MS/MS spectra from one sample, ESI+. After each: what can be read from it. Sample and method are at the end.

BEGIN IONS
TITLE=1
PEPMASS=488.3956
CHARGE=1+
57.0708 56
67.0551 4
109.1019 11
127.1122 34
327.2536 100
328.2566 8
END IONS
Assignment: Best ion formula, uncertain: C27H54NO6+. Retention time: 8.8 min.
Assigned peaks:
57.0708 = C4H9+
67.0551 = C5H7+
109.1019 = C8H13+
127.1122 = C8H15O+
327.2536 = C19H35O4+ (loss of C8H19NO2)

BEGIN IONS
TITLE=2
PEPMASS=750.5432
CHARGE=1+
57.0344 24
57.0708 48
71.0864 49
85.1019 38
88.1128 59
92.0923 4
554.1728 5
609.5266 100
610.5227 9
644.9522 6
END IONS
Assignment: A weak lead: PE O-38:6, C43H76NO7P, [M+H]+. This scan alone may not settle the call. Confidence 0.69. Retention time: 8.7 min.
Assigned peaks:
57.0344 = C3H5O+
57.0708 = C4H9+
71.0864 = C5H11+
85.1019 = C6H13+
88.1128 = C5H14N+
609.5266 = C41H69O3+ (loss of C2H8NO4P)

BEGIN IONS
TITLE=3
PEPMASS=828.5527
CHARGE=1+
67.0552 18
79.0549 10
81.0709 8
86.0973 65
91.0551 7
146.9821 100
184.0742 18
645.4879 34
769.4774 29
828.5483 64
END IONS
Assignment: Low-mass fragments fit 91.0551 C7H7+, 86.0973 C5H12N+, 81.0709 C6H9+, 79.0549 C6H7+, 67.0552 C5H7+. Formula: undetermined. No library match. Retention time: 7.2 min.

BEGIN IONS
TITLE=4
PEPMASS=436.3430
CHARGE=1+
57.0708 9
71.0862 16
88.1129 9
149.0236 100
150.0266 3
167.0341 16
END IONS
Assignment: Ion C26H46NO4+, likely [M+NH4]+ of C26H42O4; structure open. Confidence 0.92. Retention time: 9.0 min.
Ranked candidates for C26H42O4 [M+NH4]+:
Dinonyl phthalate, CCCCCCCCCOC(=O)c1ccccc1C(=O)OCCCCCCCCC: 0.11
Octyl decyl phthalate, CCCCCCCCCCOC(=O)c1ccccc1C(=O)OCCCCCCCC: 0.05
1-O-heptyl 2-O-undecyl benzene-1,2-dicarboxylate, CCCCCCCCCCCOC(=O)c1ccccc1C(=O)OCCCCCCC: 0.04
bis(2-ethylheptyl) benzene-1,2-dicarboxylate, CCCCCC(CC)COC(=O)c1ccccc1C(=O)OCC(CC)CCCCC: 0.03
other: 0.77
Assigned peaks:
57.0708 = C4H9+
71.0862 = C5H11+
149.0236 = C8H5O3+
167.0341 = C8H7O4+

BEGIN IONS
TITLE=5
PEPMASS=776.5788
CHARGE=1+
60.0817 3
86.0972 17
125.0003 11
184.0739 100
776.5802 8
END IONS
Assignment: Ion C42H83NO9P+, likely [M+H]+ of C42H82NO9P; structure open. Confidence 0.85. Retention time: 7.4 min.
Assigned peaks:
86.0972 = C5H12N+
125.0003 = C2H6O4P+
184.0739 = C5H15NO4P+
776.5802 = precursor

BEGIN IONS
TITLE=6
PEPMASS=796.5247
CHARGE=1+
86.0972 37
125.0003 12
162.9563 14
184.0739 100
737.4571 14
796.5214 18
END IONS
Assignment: Likely the lipid PC 34:2 (C42H80NO8P, [M+K]+). This ion alone may not settle the call. Confidence 0.71. Retention time: 8.0 min.
Assigned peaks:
86.0972 = C5H12N+
162.9563 = C2H5KO4P+
737.4571 = C39H71KO8P+ (loss of C3H9N)
796.5214 = precursor

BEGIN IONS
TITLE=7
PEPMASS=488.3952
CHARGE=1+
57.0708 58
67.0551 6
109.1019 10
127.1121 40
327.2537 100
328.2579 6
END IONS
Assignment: Best ion formula, uncertain: C27H54NO6+. Retention time: 7.4 min.
Assigned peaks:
57.0708 = C4H9+
67.0551 = C5H7+
109.1019 = C8H13+
127.1121 = C8H15O+
327.2537 = C19H35O4+ (loss of C8H19NO2)

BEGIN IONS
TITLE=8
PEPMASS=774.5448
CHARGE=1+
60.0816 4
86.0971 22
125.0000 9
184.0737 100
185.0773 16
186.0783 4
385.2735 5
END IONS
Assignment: Composition C45H77NO7P+; not identified further. Class: Glycerophospholipids. This scan alone may not settle the call. Confidence 0.93. Retention time: 8.7 min.
Assigned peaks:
60.0816 = C3H10N+
86.0971 = C5H12N+
125.0000 = C2H6O4P+
184.0737 = C5H15NO4P+
385.2735 = C18H42O6P+

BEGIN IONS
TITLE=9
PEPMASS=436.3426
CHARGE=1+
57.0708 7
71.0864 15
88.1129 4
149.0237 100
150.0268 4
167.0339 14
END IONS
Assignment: Ion C26H46NO4+, likely [M+NH4]+ of C26H42O4; structure open. Confidence 0.93. Retention time: 8.4 min.
Ranked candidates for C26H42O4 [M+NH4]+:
Dinonyl phthalate, CCCCCCCCCOC(=O)c1ccccc1C(=O)OCCCCCCCCC: 0.11
Octyl decyl phthalate, CCCCCCCCCCOC(=O)c1ccccc1C(=O)OCCCCCCCC: 0.05
1-O-heptyl 2-O-undecyl benzene-1,2-dicarboxylate, CCCCCCCCCCCOC(=O)c1ccccc1C(=O)OCCCCCCC: 0.04
bis(2-ethylheptyl) benzene-1,2-dicarboxylate, CCCCCC(CC)COC(=O)c1ccccc1C(=O)OCC(CC)CCCCC: 0.03
other: 0.77
Assigned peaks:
57.0708 = C4H9+
71.0864 = C5H11+
149.0237 = C8H5O3+
167.0339 = C8H7O4+

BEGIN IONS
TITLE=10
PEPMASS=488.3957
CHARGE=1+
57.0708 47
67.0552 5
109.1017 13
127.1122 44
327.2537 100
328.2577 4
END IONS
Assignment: Best ion formula, uncertain: C27H54NO6+. Retention time: 6.9 min.
Assigned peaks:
57.0708 = C4H9+
67.0552 = C5H7+
109.1017 = C8H13+
127.1122 = C8H15O+
327.2537 = C19H35O4+ (loss of C8H19NO2)

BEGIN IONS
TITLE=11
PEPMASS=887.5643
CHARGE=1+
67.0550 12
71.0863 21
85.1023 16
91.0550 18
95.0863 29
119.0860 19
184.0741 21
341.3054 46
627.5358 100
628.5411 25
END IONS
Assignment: Likely the lipid PI 38:4 (C47H83O13P, [M+H]+). Confidence 0.74. Retention time: 7.9 min.
Assigned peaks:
67.0550 = C5H7+
71.0863 = C5H11+
85.1023 = C6H13+
91.0550 = C7H7+
95.0863 = C7H11+
119.0860 = C9H11+
184.0741 = C9H12O4+•
341.3054 = C21H41O3+
627.5358 = C41H71O4+

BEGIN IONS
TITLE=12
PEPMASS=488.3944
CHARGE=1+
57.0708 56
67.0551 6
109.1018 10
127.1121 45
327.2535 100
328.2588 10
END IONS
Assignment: Best ion formula, uncertain: C27H54NO6+. Retention time: 7.9 min.
Assigned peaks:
57.0708 = C4H9+
67.0551 = C5H7+
109.1018 = C8H13+
127.1121 = C8H15O+
327.2535 = C19H35O4+ (loss of C8H19NO2)

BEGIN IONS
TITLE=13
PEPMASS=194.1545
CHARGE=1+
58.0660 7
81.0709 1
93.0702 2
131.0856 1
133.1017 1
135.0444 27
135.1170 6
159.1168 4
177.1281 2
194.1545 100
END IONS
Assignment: Ion C12H20NO+, likely [M+H]+ of C12H19NO; structure open. Retention time: 7.0 min.

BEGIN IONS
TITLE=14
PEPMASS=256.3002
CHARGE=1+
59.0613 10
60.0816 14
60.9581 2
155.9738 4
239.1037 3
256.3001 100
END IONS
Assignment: Composition C17H38N+; not identified further. Retention time: 8.6 min.

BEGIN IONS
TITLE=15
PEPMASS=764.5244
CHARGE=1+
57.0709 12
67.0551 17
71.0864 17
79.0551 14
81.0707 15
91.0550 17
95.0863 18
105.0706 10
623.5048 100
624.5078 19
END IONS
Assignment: Composition C43H75NO8P+; not identified further. Class: Glycerophospholipids. Confidence 1.00. Retention time: 7.8 min.
Assigned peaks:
57.0709 = C4H9+
67.0551 = C5H7+
71.0864 = C5H11+
79.0551 = C6H7+
81.0707 = C6H9+
91.0550 = C7H7+
95.0863 = C7H11+
105.0706 = C8H9+

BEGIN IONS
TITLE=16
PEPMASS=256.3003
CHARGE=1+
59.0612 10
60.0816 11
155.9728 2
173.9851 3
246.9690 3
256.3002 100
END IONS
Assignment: Composition C17H38N+; not identified further. Retention time: 6.9 min.

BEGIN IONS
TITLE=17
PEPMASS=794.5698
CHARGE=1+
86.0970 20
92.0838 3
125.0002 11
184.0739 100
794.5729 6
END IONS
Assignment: Best ion formula, uncertain: C45H81NO8P+. Confidence 0.62. Retention time: 7.2 min.
Assigned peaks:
86.0970 = C5H12N+
125.0002 = C2H6O4P+
184.0739 = C5H15NO4P+
794.5729 = precursor

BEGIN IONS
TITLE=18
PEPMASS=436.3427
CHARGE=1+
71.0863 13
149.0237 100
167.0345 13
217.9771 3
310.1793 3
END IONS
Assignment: Ion C26H46NO4+, likely [M+NH4]+ of C26H42O4; structure open. Class: Benzene and substituted derivatives. Confidence 0.92. Retention time: 8.1 min.
Ranked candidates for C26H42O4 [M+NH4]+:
Dinonyl phthalate, CCCCCCCCCOC(=O)c1ccccc1C(=O)OCCCCCCCCC: 0.11
Octyl decyl phthalate, CCCCCCCCCCOC(=O)c1ccccc1C(=O)OCCCCCCCC: 0.05
1-O-heptyl 2-O-undecyl benzene-1,2-dicarboxylate, CCCCCCCCCCCOC(=O)c1ccccc1C(=O)OCCCCCCC: 0.04
bis(2-ethylheptyl) benzene-1,2-dicarboxylate, CCCCCC(CC)COC(=O)c1ccccc1C(=O)OCC(CC)CCCCC: 0.03
other: 0.77
Assigned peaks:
71.0863 = C5H11+
149.0237 = C8H5O3+
167.0345 = C8H7O4+

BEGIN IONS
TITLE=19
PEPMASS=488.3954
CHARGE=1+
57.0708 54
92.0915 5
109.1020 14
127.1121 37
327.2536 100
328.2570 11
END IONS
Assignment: Best ion formula, uncertain: C27H54NO6+. Retention time: 8.6 min.
Assigned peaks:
57.0708 = C4H9+
109.1020 = C8H13+
127.1121 = C8H15O+
327.2536 = C19H35O4+ (loss of C8H19NO2)

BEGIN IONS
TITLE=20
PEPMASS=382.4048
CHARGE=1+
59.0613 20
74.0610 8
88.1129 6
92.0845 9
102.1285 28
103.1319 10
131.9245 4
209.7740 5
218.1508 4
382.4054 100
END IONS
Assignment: Composition C25H52NO+; not identified further. This scan alone may not settle the call. Retention time: 8.3 min.

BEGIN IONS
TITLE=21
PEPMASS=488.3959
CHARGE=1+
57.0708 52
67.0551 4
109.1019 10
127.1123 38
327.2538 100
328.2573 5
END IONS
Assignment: Best ion formula, uncertain: C27H54NO6+. Retention time: 7.1 min.
Assigned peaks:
57.0708 = C4H9+
109.1019 = C8H13+
127.1123 = C8H15O+
327.2538 = C19H35O4+ (loss of C8H19NO2)

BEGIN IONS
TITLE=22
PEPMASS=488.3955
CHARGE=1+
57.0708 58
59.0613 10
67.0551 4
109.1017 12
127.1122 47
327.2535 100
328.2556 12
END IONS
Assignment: Best ion formula, uncertain: C27H54NO6+. Retention time: 8.3 min.
Assigned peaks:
57.0708 = C4H9+
109.1017 = C8H13+
127.1122 = C8H15O+
327.2535 = C19H35O4+ (loss of C8H19NO2)

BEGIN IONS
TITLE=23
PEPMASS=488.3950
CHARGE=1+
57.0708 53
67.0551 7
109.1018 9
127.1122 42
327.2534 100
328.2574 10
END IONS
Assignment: Best ion formula, uncertain: C27H54NO6+. Retention time: 7.7 min.
Assigned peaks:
57.0708 = C4H9+
67.0551 = C5H7+
109.1018 = C8H13+
127.1122 = C8H15O+
327.2534 = C19H35O4+ (loss of C8H19NO2)

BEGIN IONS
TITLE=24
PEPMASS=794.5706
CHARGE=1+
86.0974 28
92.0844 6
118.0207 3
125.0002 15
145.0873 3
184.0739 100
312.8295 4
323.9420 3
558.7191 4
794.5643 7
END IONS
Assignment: Best ion formula, uncertain: C45H81NO8P+. Confidence 0.62. Retention time: 7.0 min.
Assigned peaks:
86.0974 = C5H12N+
125.0002 = C2H6O4P+
184.0739 = C5H15NO4P+

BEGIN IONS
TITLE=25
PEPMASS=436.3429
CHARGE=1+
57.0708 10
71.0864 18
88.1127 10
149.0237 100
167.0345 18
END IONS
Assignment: Ion C26H46NO4+, likely [M+NH4]+ of C26H42O4; structure open. Class: Benzene and substituted derivatives. Confidence 0.92. Retention time: 7.5 min.
Ranked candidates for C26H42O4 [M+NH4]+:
Dinonyl phthalate, CCCCCCCCCOC(=O)c1ccccc1C(=O)OCCCCCCCCC: 0.11
Octyl decyl phthalate, CCCCCCCCCCOC(=O)c1ccccc1C(=O)OCCCCCCCC: 0.05
1-O-heptyl 2-O-undecyl benzene-1,2-dicarboxylate, CCCCCCCCCCCOC(=O)c1ccccc1C(=O)OCCCCCCC: 0.04
bis(2-ethylheptyl) benzene-1,2-dicarboxylate, CCCCCC(CC)COC(=O)c1ccccc1C(=O)OCC(CC)CCCCC: 0.03
other: 0.77
Assigned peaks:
57.0708 = C4H9+
71.0864 = C5H11+
149.0237 = C8H5O3+
167.0345 = C8H7O4+

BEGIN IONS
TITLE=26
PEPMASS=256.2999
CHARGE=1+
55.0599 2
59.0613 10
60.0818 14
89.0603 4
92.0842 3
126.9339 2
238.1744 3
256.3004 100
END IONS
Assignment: Ion C17H38N+, likely [M]+ of C17H38N; structure open. Retention time: 8.4 min.

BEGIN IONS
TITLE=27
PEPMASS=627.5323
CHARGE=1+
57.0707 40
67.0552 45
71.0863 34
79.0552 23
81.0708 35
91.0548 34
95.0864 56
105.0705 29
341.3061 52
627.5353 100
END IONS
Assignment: Best ion formula, uncertain: C41H71O4+. Confidence 0.51. Retention time: 7.7 min.
Assigned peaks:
57.0707 = C4H9+
67.0552 = C5H7+
71.0863 = C5H11+
79.0552 = C6H7+
81.0708 = C6H9+
91.0548 = C7H7+
95.0864 = C7H11+
105.0705 = C8H9+
341.3061 = C21H41O3+
627.5353 = precursor

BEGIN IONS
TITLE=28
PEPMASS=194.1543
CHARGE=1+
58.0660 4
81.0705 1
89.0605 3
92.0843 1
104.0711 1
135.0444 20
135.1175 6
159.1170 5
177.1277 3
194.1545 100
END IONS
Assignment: Ion C12H20NO+, likely [M+H]+ of C12H19NO; structure open. Retention time: 8.8 min.

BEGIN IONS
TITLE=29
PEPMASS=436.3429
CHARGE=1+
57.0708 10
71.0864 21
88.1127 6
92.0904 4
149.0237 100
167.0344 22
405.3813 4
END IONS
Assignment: Ion C26H46NO4+, likely [M+NH4]+ of C26H42O4; structure open. Class: Benzene and substituted derivatives. Confidence 0.92. Retention time: 8.8 min.
Ranked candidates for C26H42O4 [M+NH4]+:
Dinonyl phthalate, CCCCCCCCCOC(=O)c1ccccc1C(=O)OCCCCCCCCC: 0.11
Octyl decyl phthalate, CCCCCCCCCCOC(=O)c1ccccc1C(=O)OCCCCCCCC: 0.05
1-O-heptyl 2-O-undecyl benzene-1,2-dicarboxylate, CCCCCCCCCCCOC(=O)c1ccccc1C(=O)OCCCCCCC: 0.04
bis(2-ethylheptyl) benzene-1,2-dicarboxylate, CCCCCC(CC)COC(=O)c1ccccc1C(=O)OCC(CC)CCCCC: 0.03
other: 0.77
Assigned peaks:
57.0708 = C4H9+
71.0864 = C5H11+
149.0237 = C8H5O3+
167.0344 = C8H7O4+

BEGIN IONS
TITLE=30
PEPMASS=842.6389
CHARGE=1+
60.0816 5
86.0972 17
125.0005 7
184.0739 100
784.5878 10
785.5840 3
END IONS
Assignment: Low-mass fragments fit 86.0972 C5H12N+, 60.0816 C3H10N+. Formula: undetermined. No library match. Retention time: 8.8 min.

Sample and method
Sample origin: Homo sapiens
Preparation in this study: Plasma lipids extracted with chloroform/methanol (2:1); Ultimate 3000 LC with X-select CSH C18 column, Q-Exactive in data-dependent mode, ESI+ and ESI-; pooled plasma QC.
Extract: chloroform/methanol (2:1)
Material: plasma
Method: positive mode (ESI+)
Project: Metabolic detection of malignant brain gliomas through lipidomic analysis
Keywords: Malignant brain gliomas, Lipidomics
